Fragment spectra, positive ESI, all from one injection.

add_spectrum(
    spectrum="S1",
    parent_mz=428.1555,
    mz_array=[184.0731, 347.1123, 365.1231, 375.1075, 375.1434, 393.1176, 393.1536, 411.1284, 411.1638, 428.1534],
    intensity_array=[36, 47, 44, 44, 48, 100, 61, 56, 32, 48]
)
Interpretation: Precursor loses NH3 to 411.1284, H2O + NH3 to 393.1176. Eluted at 225 s.

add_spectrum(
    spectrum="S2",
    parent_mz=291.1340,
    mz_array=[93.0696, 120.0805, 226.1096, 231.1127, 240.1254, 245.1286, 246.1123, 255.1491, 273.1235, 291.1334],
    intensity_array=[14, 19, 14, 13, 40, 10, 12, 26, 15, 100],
    annotation=["C7H9+", "C8H10N+", "C14H14N2O+•", "C13H15N2O2+ (loss of C2H4O2)", "", "C14H17N2O2+ (loss of CH2O2)", "C14H16NO3+ (loss of CH3NO)", "", "C15H17N2O3+ (loss of H2O)", "precursor"]
)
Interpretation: The ion is C15H19N2O4+. Estimated probability 0.99. Eluted at 197 s.

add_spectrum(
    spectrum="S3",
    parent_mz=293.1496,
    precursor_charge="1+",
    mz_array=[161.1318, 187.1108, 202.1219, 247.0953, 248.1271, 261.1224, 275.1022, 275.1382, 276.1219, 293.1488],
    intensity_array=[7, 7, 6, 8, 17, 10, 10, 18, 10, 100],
    annotation=["C12H17+", "C13H15O+", "C13H16NO+ (loss of C2H5NO3)", "C14H15O4+ (loss of CH6N2)", "C14H18NO3+ (loss of CH3NO)", "C14H17N2O3+ (loss of CH4O)", "", "C15H19N2O3+ (loss of H2O)", "C15H18NO4+ (loss of NH3)", "precursor"]
)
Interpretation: Ion C15H21N2O4+, likely [M+H]+ of C15H20N2O4; structure open. Estimated probability 0.72. Eluted at 202 s.
Candidates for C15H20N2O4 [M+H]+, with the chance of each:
0.06 Bripiodionen, CC(C)C1OC(=C2C(=O)C(CC(N)=O)N=C2O)C=CC1C
0.05 Epiderstatin, CC1CC(C)C(O)=NC1=CC(=O)CC1CC(=O)N=C(O)C1
0.89 none of these

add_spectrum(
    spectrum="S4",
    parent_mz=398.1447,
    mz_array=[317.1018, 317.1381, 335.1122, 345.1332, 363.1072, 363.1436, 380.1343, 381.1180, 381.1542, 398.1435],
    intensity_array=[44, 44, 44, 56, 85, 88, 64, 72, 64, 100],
    annotation=["C17H17O6+ (loss of CH7NO3)", "", "C17H19O7+ (loss of CH5NO2)", "", "C18H19O8+ (loss of H2O + NH3)", "", "", "C18H21O9+ (loss of NH3)", "", "precursor"]
)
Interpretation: Best ion formula, uncertain: C18H24NO9+. Estimated probability 0.89. Eluted at 226 s.

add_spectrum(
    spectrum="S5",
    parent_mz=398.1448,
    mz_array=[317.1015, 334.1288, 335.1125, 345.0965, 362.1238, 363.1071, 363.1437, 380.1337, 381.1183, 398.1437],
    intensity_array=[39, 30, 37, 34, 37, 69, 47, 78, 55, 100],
    annotation=["C17H17O6+ (loss of CH7NO3)", "C17H20NO6+ (loss of CH2O2 + H2O)", "C17H19O7+ (loss of CH5NO2)", "C18H17O7+ (loss of 2 H2O + NH3)", "", "C18H19O8+ (loss of H2O + NH3)", "", "C18H22NO8+ (loss of H2O)", "C18H21O9+ (loss of NH3)", "precursor"]
)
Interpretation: Best ion formula, uncertain: C18H24NO9+. Estimated probability 0.89. Eluted at 195 s.

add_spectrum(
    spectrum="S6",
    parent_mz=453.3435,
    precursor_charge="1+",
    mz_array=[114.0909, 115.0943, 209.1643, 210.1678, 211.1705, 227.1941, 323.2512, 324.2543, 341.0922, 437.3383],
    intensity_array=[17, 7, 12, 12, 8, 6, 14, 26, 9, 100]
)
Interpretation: The ion is C24H45N4O4+. This scan alone may not settle the call. Much of the strong signal is not assigned to this ion. Eluted at 235 s.

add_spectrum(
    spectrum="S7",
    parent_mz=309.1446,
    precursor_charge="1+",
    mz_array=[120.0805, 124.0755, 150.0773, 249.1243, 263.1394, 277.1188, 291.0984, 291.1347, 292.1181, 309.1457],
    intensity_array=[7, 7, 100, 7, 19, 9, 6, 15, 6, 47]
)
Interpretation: The ion is C15H21N2O5+. This scan alone may not settle the call. Eluted at 204 s.

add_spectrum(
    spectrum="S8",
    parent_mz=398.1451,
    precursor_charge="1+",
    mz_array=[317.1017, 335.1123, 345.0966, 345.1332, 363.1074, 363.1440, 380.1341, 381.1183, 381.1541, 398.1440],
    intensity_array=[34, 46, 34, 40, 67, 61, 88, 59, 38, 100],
    annotation=["C17H17O6+ (loss of CH7NO3)", "C17H19O7+ (loss of CH5NO2)", "C18H17O7+ (loss of 2 H2O + NH3)", "", "C18H19O8+ (loss of H2O + NH3)", "", "C18H22NO8+ (loss of H2O)", "C18H21O9+ (loss of NH3)", "", "precursor"]
)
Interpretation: Best ion formula, uncertain: C18H24NO9+. Estimated probability 0.89. Eluted at 205 s.

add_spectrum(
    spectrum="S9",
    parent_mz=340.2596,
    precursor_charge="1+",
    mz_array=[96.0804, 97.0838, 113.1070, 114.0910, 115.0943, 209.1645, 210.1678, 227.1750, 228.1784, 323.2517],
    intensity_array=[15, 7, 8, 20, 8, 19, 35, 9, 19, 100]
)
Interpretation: The ion is C18H34N3O3+. This scan alone may not settle the call. Much of the strong signal is not assigned to this ion. Eluted at 200 s.

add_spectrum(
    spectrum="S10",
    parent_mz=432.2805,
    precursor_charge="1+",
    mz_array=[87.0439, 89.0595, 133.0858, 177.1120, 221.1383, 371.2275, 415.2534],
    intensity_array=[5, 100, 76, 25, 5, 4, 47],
    annotation=["C4H7O2+", "C4H9O2+ (piece *CCOCCO)", "C6H13O3+ (piece *CCOCCOCCO)", "C8H17O4+ (piece *CCOCCOCCOCCO)", "C10H21O5+ (piece *CCOCCOCCOCCOCCO)", "C16H35O9+ (piece *OCCOCCOCCOCCOCCOCCOCCOCCO)", "C18H39O10+ (loss of NH3)"]
)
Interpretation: Likely Nonaethylene glycol, OCCOCCOCCOCCOCCOCCOCCOCCOCCO (C18H38O10, [M+NH4]+). Estimated probability 0.88. Eluted at 208 s.
Candidates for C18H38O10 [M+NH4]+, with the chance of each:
0.88 Nonaethylene glycol, OCCOCCOCCOCCOCCOCCOCCOCCOCCO
0.12 none of these

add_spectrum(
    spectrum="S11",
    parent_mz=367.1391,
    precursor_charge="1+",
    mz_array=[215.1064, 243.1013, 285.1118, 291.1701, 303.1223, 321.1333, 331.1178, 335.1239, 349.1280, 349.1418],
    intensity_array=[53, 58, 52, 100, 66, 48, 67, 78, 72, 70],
    annotation=["C14H15O2+", "C15H15O3+", "C17H17O4+ (loss of CH6O4)", "", "C17H19O5+ (loss of CH2O2 + H2O)", "C17H21O6+ (loss of CH2O2)", "C18H19O6+ (loss of 2 H2O)", "", "C18H21O7+ (loss of H2O)", ""]
)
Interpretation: Ion C18H23O8+, likely [M+H]+ of C18H22O8; structure open. Estimated probability 0.95. Eluted at 240 s.
Candidates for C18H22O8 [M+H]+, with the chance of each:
0.07 CC(O)C1OC(=O)CC2=C1C(O)C1OC(=O)C3(C)C(O)C4OC4C2(C)C13
0.03 CC(O)c1oc(=O)cc2c1CC1OC(=O)C3(C)C(O)C(O)C(O)C2(C)C13 (in silico)
0.90 none of these

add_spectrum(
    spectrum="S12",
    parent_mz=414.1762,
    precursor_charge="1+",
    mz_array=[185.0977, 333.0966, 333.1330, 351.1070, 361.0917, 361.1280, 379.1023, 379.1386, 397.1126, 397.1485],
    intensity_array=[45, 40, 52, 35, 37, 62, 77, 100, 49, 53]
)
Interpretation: Precursor loses NH3 to 397.1485, H2O + NH3 to 379.1386. Eluted at 208 s.

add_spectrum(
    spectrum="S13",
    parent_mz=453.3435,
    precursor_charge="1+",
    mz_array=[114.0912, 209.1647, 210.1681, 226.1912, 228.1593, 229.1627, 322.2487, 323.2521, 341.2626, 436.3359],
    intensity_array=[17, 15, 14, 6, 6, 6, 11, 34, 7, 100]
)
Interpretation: Best ion formula, uncertain: C24H45N4O4+. Much of the strong signal is not assigned to this ion. Eluted at 234 s.

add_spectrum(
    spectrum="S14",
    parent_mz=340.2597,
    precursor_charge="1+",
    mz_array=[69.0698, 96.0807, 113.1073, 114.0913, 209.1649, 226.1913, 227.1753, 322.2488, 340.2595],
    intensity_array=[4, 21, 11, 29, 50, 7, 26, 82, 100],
    annotation=["C5H9+", "C6H10N+", "C6H13N2+", "C6H12NO+", "C12H21N2O+", "C12H24N3O+", "C12H23N2O2+", "C18H32N3O2+ (loss of H2O)", "precursor"]
)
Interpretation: Likely O=C1CCCCCNC(=O)CCCCCNC(=O)CCCCCN1 (C18H33N3O3, [M+H]+). Estimated probability 0.75. Eluted at 199 s.
Candidates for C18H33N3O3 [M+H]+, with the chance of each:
0.75 O=C1CCCCCNC(=O)CCCCCNC(=O)CCCCCN1
0.25 none of these

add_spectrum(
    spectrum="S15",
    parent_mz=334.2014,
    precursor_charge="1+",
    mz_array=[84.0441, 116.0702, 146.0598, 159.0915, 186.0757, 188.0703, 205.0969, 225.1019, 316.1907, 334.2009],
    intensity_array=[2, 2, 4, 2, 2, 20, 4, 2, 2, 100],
    annotation=["C4H6NO+", "C5H10NO2+", "C9H8NO+", "", "C8H12NO4+", "C11H10NO2+", "", "", "C19H26NO3+ (loss of H2O)", "precursor"]
)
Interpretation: Ion C19H28NO4+, likely [M+H]+ of C19H27NO4; structure open. Estimated probability 0.75. Eluted at 202 s.

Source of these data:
Acquired on: Orbitrap Fusion Lumos
Method: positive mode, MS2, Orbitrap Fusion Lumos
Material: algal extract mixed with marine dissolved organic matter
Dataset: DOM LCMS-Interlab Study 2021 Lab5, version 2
